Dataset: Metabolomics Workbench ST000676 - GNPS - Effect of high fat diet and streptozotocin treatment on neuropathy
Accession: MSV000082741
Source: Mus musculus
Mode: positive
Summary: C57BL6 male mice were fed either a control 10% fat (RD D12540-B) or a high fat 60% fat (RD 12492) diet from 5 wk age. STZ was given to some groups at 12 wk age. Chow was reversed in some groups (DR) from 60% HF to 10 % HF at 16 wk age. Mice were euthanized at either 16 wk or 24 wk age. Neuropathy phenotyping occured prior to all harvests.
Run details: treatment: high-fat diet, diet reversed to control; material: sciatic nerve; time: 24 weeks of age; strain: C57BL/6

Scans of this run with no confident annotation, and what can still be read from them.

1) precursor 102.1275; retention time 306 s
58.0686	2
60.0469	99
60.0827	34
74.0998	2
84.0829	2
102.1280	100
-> Tentative composition C6H16N+. Some main peaks are unassigned, so the spectrum may be mixed.

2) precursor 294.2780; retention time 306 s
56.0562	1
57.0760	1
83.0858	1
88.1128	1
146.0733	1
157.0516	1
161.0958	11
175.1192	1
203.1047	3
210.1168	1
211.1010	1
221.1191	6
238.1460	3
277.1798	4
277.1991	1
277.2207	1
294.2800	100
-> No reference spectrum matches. Formula: undetermined. Low-mass fragments fit 88.1128 C5H14N+, 83.0858 C6H11+.

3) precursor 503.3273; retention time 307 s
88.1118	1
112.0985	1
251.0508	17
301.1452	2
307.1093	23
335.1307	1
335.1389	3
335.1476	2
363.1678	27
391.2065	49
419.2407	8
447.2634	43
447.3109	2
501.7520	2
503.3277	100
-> Tentative composition C30H48O4P+. This ion alone may not settle the call.

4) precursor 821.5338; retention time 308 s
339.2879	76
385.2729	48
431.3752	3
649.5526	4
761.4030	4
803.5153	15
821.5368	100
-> Tentative composition C46H78O10P+.
Assigned peaks: 339.2879 C21H39O3+ | 431.3752 C25H51O5+ | 649.5526 C44H73O3+ (C2H5O7P lost) | 821.5368 C46H78O10P+ (precursor)

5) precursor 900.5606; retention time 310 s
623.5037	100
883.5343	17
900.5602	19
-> Ion C47H83NO13P+, likely [M+NH4]+ of C47H79O13P; structure open. Class: Glycerophospholipids. (p = 0.90).
Assigned peaks: 883.5343 C47H80O13P+ (NH3 lost) | 900.5602 C47H83NO13P+ (precursor)

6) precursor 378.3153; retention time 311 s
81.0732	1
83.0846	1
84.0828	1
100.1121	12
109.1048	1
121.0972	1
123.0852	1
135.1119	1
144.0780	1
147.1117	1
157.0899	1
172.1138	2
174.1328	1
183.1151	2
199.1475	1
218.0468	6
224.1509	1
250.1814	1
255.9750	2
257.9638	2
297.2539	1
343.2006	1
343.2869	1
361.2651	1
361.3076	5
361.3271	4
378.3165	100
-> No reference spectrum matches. Formula: undetermined. Low-mass fragments fit 147.1117 C6H15N2O2+, 135.1119 C5H15N2O2+, 121.0972 C4H13N2O2+, 100.1121 C6H14N+, 83.0846 C6H11+.

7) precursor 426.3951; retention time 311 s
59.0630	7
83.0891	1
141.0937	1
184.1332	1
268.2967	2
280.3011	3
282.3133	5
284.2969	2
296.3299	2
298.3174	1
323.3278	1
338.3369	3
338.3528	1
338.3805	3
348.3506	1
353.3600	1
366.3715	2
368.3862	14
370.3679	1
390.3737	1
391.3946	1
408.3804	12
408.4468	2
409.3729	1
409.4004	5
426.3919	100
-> The ion is C26H52NO3+. This scan alone may not settle the call.

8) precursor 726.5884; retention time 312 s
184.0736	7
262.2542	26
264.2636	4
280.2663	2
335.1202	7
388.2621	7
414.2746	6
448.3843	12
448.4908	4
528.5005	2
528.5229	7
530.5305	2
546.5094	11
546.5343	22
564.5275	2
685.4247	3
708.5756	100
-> Tentatively the lipid HexCer 36:2;O2 (C42H79NO8, [M+H]+). (p = 0.57).
Assigned peaks: 262.2542 C18H32N+ | 388.2621 C27H34NO+ | 546.5094 C32H68NO5+ (C10H12O3 lost) | 708.5756 C42H78NO7+ (H2O lost)

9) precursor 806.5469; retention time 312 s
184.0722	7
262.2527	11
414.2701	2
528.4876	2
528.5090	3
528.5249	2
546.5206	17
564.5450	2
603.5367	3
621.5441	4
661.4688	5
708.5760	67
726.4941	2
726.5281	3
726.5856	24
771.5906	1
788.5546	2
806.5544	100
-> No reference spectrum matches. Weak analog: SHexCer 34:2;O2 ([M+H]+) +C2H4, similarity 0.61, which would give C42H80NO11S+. Formula: undetermined.

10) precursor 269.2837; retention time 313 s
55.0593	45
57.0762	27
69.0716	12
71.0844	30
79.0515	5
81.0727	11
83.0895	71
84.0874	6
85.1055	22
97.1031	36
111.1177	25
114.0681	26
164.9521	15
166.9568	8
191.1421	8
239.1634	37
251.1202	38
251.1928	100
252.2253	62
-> Tentative composition C18H37O+. This scan alone may not settle the call.

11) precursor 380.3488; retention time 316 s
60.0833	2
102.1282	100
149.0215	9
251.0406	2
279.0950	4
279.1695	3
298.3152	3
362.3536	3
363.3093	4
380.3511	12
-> Tentative composition C24H46NO2+. (p = 0.61).
Assigned peaks: 102.1282 C6H16N+ | 380.3511 C24H46NO2+ (precursor)

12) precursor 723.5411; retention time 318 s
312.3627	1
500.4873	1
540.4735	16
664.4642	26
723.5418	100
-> Tentatively the lipid SM 34:2;O2 (C39H77N2O6P, [M+Na]+). (p = 0.55).
Assigned peaks: 540.4735 C34H63NNaO2+ (C5H14NO4P lost) | 664.4642 C36H68NNaO6P+ (C3H9N lost) | 723.5418 C39H77N2NaO6P+ (precursor)

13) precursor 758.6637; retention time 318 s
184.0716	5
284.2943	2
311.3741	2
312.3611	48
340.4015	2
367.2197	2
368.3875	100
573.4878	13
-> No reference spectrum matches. Formula candidates: C48H88NO5+ (score 0.78, explains 68%). If right, neutral C48H84O5, [M+NH4]+. If C48H88NO5+: assigned ions: 573.4878 C37H65O4+, 368.3875 C24H50NO+, 312.3611 C21H46N+.

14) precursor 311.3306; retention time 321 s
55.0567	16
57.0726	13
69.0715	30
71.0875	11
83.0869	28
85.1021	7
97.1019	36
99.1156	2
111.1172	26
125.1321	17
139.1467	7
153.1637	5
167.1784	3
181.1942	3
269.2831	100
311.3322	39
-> Tentative composition C21H43O+. (p = 0.66).
Assigned peaks: 85.1021 C6H13+ | 97.1019 C7H13+ | 111.1172 C8H15+ | 125.1321 C9H17+ (C12H26O lost) | 153.1637 C11H21+ (C10H22O lost) | 269.2831 C18H37O+ (C3H6 lost) | 311.3322 C21H43O+ (precursor)

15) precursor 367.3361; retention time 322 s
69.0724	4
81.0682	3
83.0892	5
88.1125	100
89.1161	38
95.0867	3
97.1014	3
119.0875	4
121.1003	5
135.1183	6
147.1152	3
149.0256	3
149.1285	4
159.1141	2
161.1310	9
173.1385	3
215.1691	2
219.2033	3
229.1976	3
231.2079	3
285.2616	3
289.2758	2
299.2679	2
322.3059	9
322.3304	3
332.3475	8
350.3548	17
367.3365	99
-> Tentative composition C27H43+. This ion alone may not settle the call.

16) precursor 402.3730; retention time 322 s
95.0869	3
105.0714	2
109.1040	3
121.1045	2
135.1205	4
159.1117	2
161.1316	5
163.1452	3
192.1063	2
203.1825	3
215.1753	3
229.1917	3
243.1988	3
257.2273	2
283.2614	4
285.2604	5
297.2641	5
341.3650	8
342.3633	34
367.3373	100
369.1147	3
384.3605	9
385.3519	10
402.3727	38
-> The ion is C27H48NO+. Class: Steroids and steroid derivatives. This scan alone may not settle the call. (p = 0.96).
Assigned peaks: 161.1316 C12H17+ | 367.3373 C27H43+ (H2O + NH3 lost) | 384.3605 C27H46N+ (H2O lost) | 402.3727 C27H48NO+ (precursor)

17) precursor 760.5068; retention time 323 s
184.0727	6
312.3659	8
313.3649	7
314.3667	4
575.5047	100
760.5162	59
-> Tentative composition C40H75NO10P+. Class: Glycerophospholipids. (p = 0.87).
Assigned peaks: 184.0727 C5H15NO4P+ | 575.5047 C37H67O4+ (C3H8NO6P lost) | 760.5162 C40H75NO10P+ (precursor)

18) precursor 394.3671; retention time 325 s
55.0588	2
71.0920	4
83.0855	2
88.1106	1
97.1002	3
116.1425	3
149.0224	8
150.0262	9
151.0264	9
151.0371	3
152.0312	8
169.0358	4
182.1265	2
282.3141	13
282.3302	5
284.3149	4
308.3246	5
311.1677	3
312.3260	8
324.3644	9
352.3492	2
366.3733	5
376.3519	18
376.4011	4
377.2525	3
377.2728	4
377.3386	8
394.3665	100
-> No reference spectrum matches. Formula: undetermined. Mass differences fit CO to 366.3733. Low-mass fragments fit 116.1425 C7H18N+, 97.1002 C7H13+, 83.0855 C6H11+.

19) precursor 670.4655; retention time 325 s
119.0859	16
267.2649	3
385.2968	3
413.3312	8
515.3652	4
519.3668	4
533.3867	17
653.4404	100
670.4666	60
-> Ion C40H64NO7+, likely [M+NH4]+ of C40H60O7; structure open. (p = 0.79).
Candidates for C40H60O7 [M+NH4]+, with the chance of each: 30% CCCCCCCCCCCCCCCCCC(=O)OCC(O)C1OC(c2ccc(C)cc2)OC2COC(c3ccc(C)cc3)OC21 | 3% CCCCCCCCCCCCCCCCCC(=O)OCC(O)C1OC(c2ccc(C)c(C)c2)OC2COC(c3ccccc3)OC21 (in silico) | 3% CCCCCCCCCCCCCCCC(=O)OCC(O)C1OC(c2ccc(CC)cc2)OC2COC(c3ccc(CC)cc3)OC21 (in silico) | 64% other
Assigned peaks: 119.0859 C9H11+ | 519.3668 C31H51O6+ (C9H13NO lost) | 533.3867 C35H51NO3+• | 653.4404 C40H61O7+ (NH3 lost) | 670.4666 C40H64NO7+ (precursor)
